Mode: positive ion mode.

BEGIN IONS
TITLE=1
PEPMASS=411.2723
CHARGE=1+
411.2723 100 precursor
351.2516 8 C19H36NaO4+ (loss of C2H4O2)
81.0702 6 C6H9+
109.1014 5 C8H13+
79.0545 4 C6H7+
95.0856 4 C7H11+
93.0699 4 C7H9+
107.0857 4 C8H11+
145.1016 4 C11H13+
121.1016 3 C9H13+
393.2626 3 C21H38NaO5+ (loss of H2O)
121.0653 3 C8H9O+
67.0546 3 C5H7+
359.2222 3
END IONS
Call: Best ion formula, uncertain: C21H40NaO6+. Another ion of the same compound would help confirm this. tR 4.1 min.

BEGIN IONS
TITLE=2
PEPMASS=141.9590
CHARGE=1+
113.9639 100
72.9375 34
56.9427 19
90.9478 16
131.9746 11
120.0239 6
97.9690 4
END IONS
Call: Reads as inorganic or metal-containing ion. tR 3.9 min.

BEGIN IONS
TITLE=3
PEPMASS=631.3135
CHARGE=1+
329.1475 100
202.0844 52 C10H13NNaO2+
204.0635 27 C9H11NNaO3+
325.1524 20
132.0424 19 C6H7NNaO+
330.1508 15
180.1022 12 C10H14NO2+
329.1838 8
205.0720 8
206.0798 8 C9H13NNaO3+
299.1390 6 C17H19N2O3+
146.0576 5 C7H9NNaO+
203.0882 5
331.1643 5 C16H24N2NaO4+
END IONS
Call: Best ion formula, uncertain: C33H44N4NaO7+. tR 3.6 min.
Candidates for C33H44N4O7 [M+Na]+, with the chance of each: CCC1=C(C)C(Cc2[nH]c(Cc3[nH]c(CC4NC(=O)C(C)=C4CCO)c(C)c3CCC(=O)O)c(CCC(=O)O)c2C)NC1=O (0.25) | not listed (0.75)

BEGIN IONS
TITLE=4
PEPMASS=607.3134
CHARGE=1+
180.1022 100 C10H14NO2+
303.1706 41 C17H23N2O3+
181.1056 10
124.0760 9 C7H10NO+
301.1549 8 C17H21N2O3+
304.1740 8
132.0811 3
END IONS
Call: Best ion formula, uncertain: C33H43N4O7+. tR 3.5 min.

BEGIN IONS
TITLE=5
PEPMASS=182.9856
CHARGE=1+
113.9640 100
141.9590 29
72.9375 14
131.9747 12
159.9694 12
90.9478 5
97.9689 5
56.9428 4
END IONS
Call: Reads as inorganic or metal-containing ion. tR 3.9 min.

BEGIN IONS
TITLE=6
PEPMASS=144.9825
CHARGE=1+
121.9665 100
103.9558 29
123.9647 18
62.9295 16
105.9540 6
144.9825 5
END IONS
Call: Reads as inorganic or metal-containing ion. tR 4.1 min.

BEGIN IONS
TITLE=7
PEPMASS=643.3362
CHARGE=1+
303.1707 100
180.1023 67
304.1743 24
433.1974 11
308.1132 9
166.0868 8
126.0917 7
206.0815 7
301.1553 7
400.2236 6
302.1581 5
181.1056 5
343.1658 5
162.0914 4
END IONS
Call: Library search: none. No confident formula. Fragments with one fitting formula: 166.0868 C9H12NO2+, 126.0917 C7H12NO+. tR 4.1 min.

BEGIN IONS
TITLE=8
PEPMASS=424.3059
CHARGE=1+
353.2479 100 C24H33O2+ (loss of H9NO3)
335.2373 45 C24H31O+ (loss of H11NO4)
371.2583 40 C24H35O3+ (loss of 2 H2O + NH3)
354.2513 28
271.1695 27
389.2692 24 C24H37O4+ (loss of H2O + NH3)
245.1539 20
317.2268 19
253.1589 17
365.2664 14
235.1483 14
336.2406 12
372.2618 11
227.1433 9 C16H19O+
END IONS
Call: [M+NH4]+ of C24H38O5; best candidate, uncertain: 7-Ketodeoxycholic acid, CC(CCC(=O)O)C1CCC2C3C(=O)CC4CC(O)CCC4(C)C3CC(O)C12C. tR 4.0 min.
Candidates for C24H38O5 [M+NH4]+, with the chance of each: 7-Ketodeoxycholic acid, CC(CCC(=O)O)C1CCC2C3C(=O)CC4CC(O)CCC4(C)C3CC(O)C12C (0.66) | not listed (0.34)

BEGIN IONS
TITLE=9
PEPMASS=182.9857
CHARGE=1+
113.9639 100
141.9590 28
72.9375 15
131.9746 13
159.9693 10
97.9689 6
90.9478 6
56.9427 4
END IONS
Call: Reads as inorganic or metal-containing ion. tR 3.6 min.

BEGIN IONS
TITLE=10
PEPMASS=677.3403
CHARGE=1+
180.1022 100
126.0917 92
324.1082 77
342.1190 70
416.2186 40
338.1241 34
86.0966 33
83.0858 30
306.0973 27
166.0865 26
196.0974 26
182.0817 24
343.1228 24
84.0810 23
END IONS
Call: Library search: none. Candidate ion formulas, none certain: C33H49N4O11+ 0.12. Fragments with one fitting formula: 126.0917 C7H12NO+, 86.0966 C5H12N+, 84.0810 C5H10N+, 83.0858 C6H11+. tR 3.5 min.

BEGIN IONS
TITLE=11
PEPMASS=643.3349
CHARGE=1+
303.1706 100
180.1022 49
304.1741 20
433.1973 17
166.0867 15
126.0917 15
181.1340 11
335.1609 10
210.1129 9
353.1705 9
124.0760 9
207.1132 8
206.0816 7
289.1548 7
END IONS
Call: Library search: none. Candidate ion formulas, none certain: C33H47N4O9+ 0.12. Fragments with one fitting formula: 126.0917 C7H12NO+, 124.0760 C7H10NO+. tR 3.6 min.

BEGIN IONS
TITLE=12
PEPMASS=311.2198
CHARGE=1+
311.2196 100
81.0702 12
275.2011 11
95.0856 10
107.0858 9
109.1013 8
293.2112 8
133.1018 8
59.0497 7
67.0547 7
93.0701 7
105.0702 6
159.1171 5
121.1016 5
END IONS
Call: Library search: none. No confident formula. Fragments with one fitting formula: 109.1013 C8H13+, 107.0858 C8H11+, 105.0702 C8H9+, 95.0856 C7H11+, 93.0701 C7H9+, 81.0702 C6H9+, 67.0547 C5H7+, 59.0497 C3H7O+. tR 4.0 min.

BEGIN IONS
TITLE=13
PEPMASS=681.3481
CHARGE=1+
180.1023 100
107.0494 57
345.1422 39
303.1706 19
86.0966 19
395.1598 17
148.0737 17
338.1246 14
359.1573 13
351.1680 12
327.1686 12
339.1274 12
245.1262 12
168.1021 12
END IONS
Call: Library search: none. No confident formula. Fragments with one fitting formula: 107.0494 C7H7O+, 86.0966 C5H12N+. tR 3.8 min.

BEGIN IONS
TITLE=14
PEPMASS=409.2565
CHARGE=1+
409.2565 100 precursor
349.2354 16 C19H34NaO4+ (loss of C2H4O2)
265.1411 14 C13H22NaO4+
289.1547 13
357.2423 12
123.0443 7 C7H7O2+
133.0650 6 C9H9O+
107.0857 6 C8H11+
351.2516 6 C19H36NaO4+ (loss of C2H2O2)
391.2456 6 C21H36NaO5+ (loss of H2O)
81.0701 5 C6H9+
95.0856 4 C7H11+
281.1731 4 C14H26NaO4+
119.0856 4 C9H11+
END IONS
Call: Best ion formula, uncertain: C21H38NaO6+. tR 4.0 min.

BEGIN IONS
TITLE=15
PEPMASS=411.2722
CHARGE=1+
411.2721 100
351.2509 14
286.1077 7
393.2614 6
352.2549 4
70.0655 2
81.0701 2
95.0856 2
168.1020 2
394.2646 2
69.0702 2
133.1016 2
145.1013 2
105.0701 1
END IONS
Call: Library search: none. No confident formula. Precursor loses H2O to 393.2614, C2H4O2 to 351.2509. Fragments with one fitting formula: 145.1013 C11H13+, 133.1016 C10H13+, 105.0701 C8H9+, 95.0856 C7H11+, 81.0701 C6H9+, 70.0655 C4H8N+, 69.0702 C5H9+. tR 3.9 min.

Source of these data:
Sample origin: Homo sapiens
Instrument: Q Exactive
Preparation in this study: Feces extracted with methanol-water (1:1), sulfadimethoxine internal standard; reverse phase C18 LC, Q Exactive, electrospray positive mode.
Sample: material: feces; method: Q Exactive, C18 reverse phase, positive mode; extract: methanol-water (1:1); material form: lyophilized; treatment: omnivore diet
Study: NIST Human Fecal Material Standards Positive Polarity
